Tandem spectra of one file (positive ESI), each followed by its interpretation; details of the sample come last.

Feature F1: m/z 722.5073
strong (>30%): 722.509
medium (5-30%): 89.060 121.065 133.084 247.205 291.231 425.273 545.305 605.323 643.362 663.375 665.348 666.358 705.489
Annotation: Small ions: 121.065 C8H9O+, 89.060 C4H9O2+. No formula scored well. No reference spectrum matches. Elutes at 6.4 min.

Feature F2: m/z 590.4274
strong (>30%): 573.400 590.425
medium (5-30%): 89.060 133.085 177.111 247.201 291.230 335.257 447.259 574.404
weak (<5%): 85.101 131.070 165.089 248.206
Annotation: Tentatively CCCCCCCCCc1ccc(OCCOCCOCCOCCOCCOCCOCCOCCO)cc1 or a related isomer (C31H56O9, [M+NH4]+). Elutes at 6.4 min.
Peak assignments: m/z 85.101 C6H13+; m/z 131.070 C6H11O3+; m/z 291.230 C19H31O2+; m/z 447.259 C22H39O9+; m/z 573.400 C31H57O9+ (loss of NH3); m/z 590.425 precursor
Chance of each structure for C31H56O9 [M+NH4]+: 0.19 CCCCCCC(C)(C)c1ccc(OCCOCCOCCOCCOCCOCCOCCOCCO)cc1; 0.18 CCCCCCCCCc1ccc(OCCOCCOCCOCCOCCOCCOCCOCCO)cc1; 0.63 not listed

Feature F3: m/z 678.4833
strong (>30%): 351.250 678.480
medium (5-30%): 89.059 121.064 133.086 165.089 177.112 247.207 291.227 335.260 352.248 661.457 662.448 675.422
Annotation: Likely formula C35H64O11 ([M+NH4]+, ion C35H68NO11+). A better scan would help confirm this. Elutes at 6.5 min.
Peak assignments: m/z 89.059 C4H9O2+; m/z 121.064 C8H9O+; m/z 133.086 C6H13O3+; m/z 177.112 C8H17O4+; m/z 335.260 C24H33N+•; m/z 351.250 C21H35O4+; m/z 352.248 C20H34NO4+; m/z 662.448 C34H64NO11+ (loss of CH4); m/z 678.480 precursor
Chance of each structure for C35H64O11 [M+NH4]+: 0.16 CCCCCCCCCc1ccc(OCCOCCOCCOCCOCCOCCOCCOCCOCCOCCO)cc1; 0.16 CCCCCCC(C)(C)c1ccc(OCCOCCOCCOCCOCCOCCOCCOCCOCCOCCO)cc1; 0.03 CCCCCCCCCc1ccccc1OCCOCCOCCOCCOCCOCCOCCOCCOCCOCCO; 0.65 not listed

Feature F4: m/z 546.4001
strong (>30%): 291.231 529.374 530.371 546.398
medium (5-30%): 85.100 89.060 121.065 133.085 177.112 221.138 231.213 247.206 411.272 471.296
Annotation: Tentatively CCCCCCCCCc1ccc(OCCOCCOCCOCCOCCOCCOCCO)cc1 or a related isomer (C29H52O8, [M+NH4]+). Elutes at 6.5 min.
Peak assignments: m/z 85.100 C6H13+; m/z 121.065 C8H9O+; m/z 291.231 C19H31O2+; m/z 529.374 C29H53O8+ (loss of NH3); m/z 546.398 precursor
Chance of each structure for C29H52O8 [M+NH4]+: 0.21 CCCCCCC(C)(C)c1ccc(OCCOCCOCCOCCOCCOCCOCCO)cc1; 0.12 CCCCCCCCCc1ccc(OCCOCCOCCOCCOCCOCCOCCO)cc1; 0.67 not listed

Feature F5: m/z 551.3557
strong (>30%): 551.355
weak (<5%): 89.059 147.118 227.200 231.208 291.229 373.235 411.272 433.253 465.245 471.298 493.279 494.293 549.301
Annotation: The ion is C29H52NaO8+. Another ion of the same compound would help confirm this. Elutes at 6.5 min.
Peak assignments: m/z 227.200 C14H27O2+; m/z 373.235 C21H34NaO4+; m/z 433.253 C23H38NaO6+; m/z 465.245 C23H38NaO8+ (loss of C6H14); m/z 551.355 precursor

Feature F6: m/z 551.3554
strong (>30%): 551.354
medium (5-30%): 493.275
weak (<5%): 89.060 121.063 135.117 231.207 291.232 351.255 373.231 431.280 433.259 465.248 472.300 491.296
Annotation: Tentative composition C29H52NaO8+. Another ion of the same compound would help confirm this. Elutes at 6.5 min.
Peak assignments: m/z 135.117 C10H15+; m/z 291.232 C19H31O2+; m/z 373.231 C21H34NaO4+; m/z 431.280 C26H39O5+; m/z 491.296 C26H44NaO7+ (loss of C3H8O); m/z 493.275 C25H42NaO8+ (loss of C4H10); m/z 551.354 precursor

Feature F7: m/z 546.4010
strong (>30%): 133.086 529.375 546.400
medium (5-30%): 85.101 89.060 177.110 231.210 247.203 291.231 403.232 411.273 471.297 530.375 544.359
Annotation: Tentative composition C29H56NO8+. Elutes at 6.5 min.

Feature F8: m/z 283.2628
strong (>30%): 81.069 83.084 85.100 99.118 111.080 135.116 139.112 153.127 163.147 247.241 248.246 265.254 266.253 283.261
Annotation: The ion is C18H35O2+. Elutes at 6.5 min.
Peak assignments: m/z 81.069 C6H9+; m/z 83.084 C6H11+; m/z 85.100 C6H13+; m/z 111.080 C7H11O+; m/z 135.116 C10H15+; m/z 139.112 C9H15O+; m/z 153.127 C10H17O+; m/z 247.241 C18H31+ (loss of 2 H2O); m/z 283.261 precursor

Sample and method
Sample origin: Homo sapiens
Instrument: maXis
Study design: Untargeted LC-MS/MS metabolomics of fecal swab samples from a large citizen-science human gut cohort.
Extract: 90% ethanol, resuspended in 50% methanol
Clinical group: unhealthy (not otherwise specified)
Material: feces
Title: AmericanGut3K dataset
